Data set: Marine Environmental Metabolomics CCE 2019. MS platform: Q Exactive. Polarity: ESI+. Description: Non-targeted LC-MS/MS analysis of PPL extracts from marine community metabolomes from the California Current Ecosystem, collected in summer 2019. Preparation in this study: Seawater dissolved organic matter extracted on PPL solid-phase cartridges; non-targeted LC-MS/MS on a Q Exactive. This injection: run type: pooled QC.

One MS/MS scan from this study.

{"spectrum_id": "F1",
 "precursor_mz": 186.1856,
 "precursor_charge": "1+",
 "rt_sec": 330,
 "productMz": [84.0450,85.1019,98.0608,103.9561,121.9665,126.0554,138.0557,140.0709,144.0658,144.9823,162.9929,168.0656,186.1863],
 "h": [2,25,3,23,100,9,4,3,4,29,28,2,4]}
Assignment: Best ion formula, uncertain: C11H24NO+. Much of the strong signal is not assigned to this ion.
